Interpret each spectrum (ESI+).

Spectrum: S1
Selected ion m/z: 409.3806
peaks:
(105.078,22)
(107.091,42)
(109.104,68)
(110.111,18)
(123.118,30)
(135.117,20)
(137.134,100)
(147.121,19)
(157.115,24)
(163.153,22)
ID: Best ion formula, uncertain: C30H49+. Some main peaks are unassigned, so the spectrum may be mixed. It comes off at 561 s. Energy setting: 20.

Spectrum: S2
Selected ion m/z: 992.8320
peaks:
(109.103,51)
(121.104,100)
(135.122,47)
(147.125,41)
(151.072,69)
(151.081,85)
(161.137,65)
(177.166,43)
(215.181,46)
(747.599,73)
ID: Small ions: 147.125 C5H15N4O+. It comes off at 557 s. Energy setting: 20.

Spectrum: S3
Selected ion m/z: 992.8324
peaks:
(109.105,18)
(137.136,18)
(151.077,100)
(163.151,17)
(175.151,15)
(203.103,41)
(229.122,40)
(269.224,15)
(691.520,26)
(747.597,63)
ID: Not annotated. It comes off at 559 s. Energy setting: 20.

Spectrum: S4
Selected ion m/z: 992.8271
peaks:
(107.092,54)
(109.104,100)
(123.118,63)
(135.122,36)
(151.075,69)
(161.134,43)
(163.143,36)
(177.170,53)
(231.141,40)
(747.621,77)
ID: Small ions: 163.143 C7H19N2O2+, 123.118 C9H15+. It comes off at 561 s. Energy setting: 20.

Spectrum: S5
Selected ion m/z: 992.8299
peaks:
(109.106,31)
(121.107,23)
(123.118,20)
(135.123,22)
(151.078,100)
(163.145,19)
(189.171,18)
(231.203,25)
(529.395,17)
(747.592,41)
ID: Small ions: 123.118 C9H15+. It comes off at 558 s. Energy setting: 20.

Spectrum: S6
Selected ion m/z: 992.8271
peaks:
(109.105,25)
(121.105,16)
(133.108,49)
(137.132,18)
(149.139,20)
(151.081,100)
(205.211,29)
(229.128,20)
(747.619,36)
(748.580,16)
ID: Small ions: 149.139 C5H17N4O+. It comes off at 561 s. Energy setting: 20.

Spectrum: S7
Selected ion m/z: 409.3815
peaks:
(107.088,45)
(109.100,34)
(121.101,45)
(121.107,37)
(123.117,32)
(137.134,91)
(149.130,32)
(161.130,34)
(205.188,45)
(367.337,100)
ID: Neutral losses: C3H6 to 367.337. Small ions: 137.134 C10H17+. It comes off at 563 s. Energy setting: 20.

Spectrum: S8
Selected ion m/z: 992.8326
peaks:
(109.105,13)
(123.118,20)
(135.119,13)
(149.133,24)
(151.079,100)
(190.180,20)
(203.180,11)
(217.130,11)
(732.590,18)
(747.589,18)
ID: Small ions: 149.133 C11H17+, 123.118 C9H15+. It comes off at 560 s. Energy setting: 20.

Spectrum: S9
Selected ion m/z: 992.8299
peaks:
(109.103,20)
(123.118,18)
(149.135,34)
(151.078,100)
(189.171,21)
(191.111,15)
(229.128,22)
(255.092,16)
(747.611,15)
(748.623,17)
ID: Small ions: 123.118 C9H15+, 109.103 C8H13+. It comes off at 557 s. Energy setting: 20.

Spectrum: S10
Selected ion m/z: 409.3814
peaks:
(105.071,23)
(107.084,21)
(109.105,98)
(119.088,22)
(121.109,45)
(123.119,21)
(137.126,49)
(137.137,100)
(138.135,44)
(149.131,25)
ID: Best ion formula, uncertain: C30H49+. Some main peaks are unassigned, so the spectrum may be mixed. It comes off at 560 s. Energy setting: 20.

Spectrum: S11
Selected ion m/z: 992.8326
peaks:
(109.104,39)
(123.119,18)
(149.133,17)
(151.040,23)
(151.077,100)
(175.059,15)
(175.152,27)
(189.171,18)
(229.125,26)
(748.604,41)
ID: Small ions: 149.133 C11H17+, 123.119 C9H15+. It comes off at 560 s. Energy setting: 20.

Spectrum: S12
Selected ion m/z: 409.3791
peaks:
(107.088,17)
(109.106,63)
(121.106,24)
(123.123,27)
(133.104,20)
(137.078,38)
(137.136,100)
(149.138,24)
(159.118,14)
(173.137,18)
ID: Composition C30H49+; not identified further. A better scan would help confirm this. Some main peaks are unassigned, so the spectrum may be mixed. It comes off at 557 s. Energy setting: 20.

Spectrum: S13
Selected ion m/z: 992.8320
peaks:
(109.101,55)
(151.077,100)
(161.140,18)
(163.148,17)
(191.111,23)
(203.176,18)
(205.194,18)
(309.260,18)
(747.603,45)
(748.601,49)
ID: Small ions: 161.140 C6H17N4O+. It comes off at 556 s. Energy setting: 20.

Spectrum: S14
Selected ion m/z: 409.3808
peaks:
(107.084,8) [C8H11+]
(109.101,42) [C8H13+]
(109.110,8)
(121.095,8)
(121.105,21)
(123.119,28)
(135.119,14)
(137.134,100) [C10H17+]
(175.144,9)
(177.169,13)
ID: Composition C30H49+; not identified further. A better scan would help confirm this. It comes off at 558 s. Energy setting: 20.

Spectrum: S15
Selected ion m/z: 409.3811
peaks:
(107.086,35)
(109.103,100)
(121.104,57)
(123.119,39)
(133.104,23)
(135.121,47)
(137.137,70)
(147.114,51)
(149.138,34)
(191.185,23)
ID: Best ion formula, uncertain: C30H49+. Some main peaks are unassigned, so the spectrum may be mixed. It comes off at 562 s. Energy setting: 20.

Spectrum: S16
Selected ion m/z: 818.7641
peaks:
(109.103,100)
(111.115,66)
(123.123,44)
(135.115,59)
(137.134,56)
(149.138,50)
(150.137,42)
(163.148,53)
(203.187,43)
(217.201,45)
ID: Small ions: 149.138 C5H17N4O+, 137.134 C10H17+, 111.115 C8H15+, 109.103 C8H13+. It comes off at 562 s. Energy setting: 20.

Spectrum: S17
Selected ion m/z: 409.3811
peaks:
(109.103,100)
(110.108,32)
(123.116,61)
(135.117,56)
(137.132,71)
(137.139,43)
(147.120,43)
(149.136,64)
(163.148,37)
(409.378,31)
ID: Best ion formula, uncertain: C30H49+. It comes off at 562 s. Energy setting: 20.

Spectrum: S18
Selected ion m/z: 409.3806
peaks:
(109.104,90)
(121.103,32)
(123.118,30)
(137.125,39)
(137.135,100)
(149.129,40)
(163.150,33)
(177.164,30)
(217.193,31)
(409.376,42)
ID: Composition C30H49+; not identified further. A better scan would help confirm this. Some main peaks are unassigned, so the spectrum may be mixed. It comes off at 561 s. Energy setting: 20.

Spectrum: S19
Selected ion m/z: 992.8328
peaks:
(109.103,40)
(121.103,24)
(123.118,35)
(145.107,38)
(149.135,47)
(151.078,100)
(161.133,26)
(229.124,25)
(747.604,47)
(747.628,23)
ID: Small ions: 123.118 C9H15+, 109.103 C8H13+. It comes off at 559 s. Energy setting: 20.

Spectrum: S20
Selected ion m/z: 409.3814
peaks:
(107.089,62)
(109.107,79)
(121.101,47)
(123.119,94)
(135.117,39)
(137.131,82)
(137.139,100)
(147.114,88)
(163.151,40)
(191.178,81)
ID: Best ion formula, uncertain: C30H49+. Some main peaks are unassigned, so the spectrum may be mixed. It comes off at 560 s. Energy setting: 20.

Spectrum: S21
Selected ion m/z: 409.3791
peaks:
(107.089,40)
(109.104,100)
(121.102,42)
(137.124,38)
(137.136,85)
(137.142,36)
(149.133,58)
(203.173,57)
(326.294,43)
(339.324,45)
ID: Composition C30H49+; not identified further. A better scan would help confirm this. Some main peaks are unassigned, so the spectrum may be mixed. It comes off at 558 s. Energy setting: 20.

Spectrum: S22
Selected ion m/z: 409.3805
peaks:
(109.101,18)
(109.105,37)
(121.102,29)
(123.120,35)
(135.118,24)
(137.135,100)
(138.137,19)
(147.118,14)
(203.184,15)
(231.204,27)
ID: Best ion formula, uncertain: C30H49+. Some main peaks are unassigned, so the spectrum may be mixed. It comes off at 559 s. Energy setting: 20.

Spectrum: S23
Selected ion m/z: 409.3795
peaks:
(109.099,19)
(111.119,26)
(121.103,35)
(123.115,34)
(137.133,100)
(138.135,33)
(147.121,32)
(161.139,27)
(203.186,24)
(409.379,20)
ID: Composition C30H49+; not identified further. A better scan would help confirm this. Some main peaks are unassigned, so the spectrum may be mixed. It comes off at 557 s. Energy setting: 20.

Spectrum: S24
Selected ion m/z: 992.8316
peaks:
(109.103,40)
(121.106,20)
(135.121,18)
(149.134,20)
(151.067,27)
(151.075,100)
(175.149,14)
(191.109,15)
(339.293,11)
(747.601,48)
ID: Small ions: 149.134 C11H17+, 109.103 C8H13+. It comes off at 556 s. Energy setting: 20.

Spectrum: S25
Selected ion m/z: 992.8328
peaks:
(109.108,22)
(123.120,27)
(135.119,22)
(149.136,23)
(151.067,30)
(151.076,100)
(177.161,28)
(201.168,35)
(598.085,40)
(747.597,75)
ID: Small ions: 135.119 C10H15+. It comes off at 559 s. Energy setting: 20.

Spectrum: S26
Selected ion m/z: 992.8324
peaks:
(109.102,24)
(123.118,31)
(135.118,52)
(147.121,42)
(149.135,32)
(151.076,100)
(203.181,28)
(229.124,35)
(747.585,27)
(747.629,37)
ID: Small ions: 135.118 C10H15+, 123.118 C9H15+, 109.102 C8H13+. It comes off at 558 s. Energy setting: 20.

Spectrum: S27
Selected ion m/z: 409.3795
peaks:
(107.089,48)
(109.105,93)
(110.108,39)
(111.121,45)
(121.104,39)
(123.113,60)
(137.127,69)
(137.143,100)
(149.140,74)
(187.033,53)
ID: Composition C30H49+; not identified further. A better scan would help confirm this. Some main peaks are unassigned, so the spectrum may be mixed. It comes off at 557 s. Energy setting: 20.

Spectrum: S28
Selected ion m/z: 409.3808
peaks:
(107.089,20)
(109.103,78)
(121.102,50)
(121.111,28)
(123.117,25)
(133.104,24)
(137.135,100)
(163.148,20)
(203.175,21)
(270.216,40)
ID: Best ion formula, uncertain: C30H49+. Some main peaks are unassigned, so the spectrum may be mixed. It comes off at 558 s. Energy setting: 20.

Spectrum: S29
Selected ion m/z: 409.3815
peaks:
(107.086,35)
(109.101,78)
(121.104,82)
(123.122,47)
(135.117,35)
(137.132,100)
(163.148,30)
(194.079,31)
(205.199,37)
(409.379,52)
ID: Best ion formula, uncertain: C30H49+. It comes off at 563 s. Energy setting: 20.

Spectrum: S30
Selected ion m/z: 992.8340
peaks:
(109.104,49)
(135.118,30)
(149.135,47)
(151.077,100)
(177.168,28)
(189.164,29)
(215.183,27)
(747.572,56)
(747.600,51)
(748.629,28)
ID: Small ions: 135.118 C10H15+. It comes off at 555 s. Energy setting: 20.

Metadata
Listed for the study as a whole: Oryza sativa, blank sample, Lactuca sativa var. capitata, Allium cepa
Instrument: Waters Xevo G2 Q-Tof
This injection: organism: Stevia rebaudiana; tissue: leaf, stem; growth med: soil (promix and vermiculite)
Project: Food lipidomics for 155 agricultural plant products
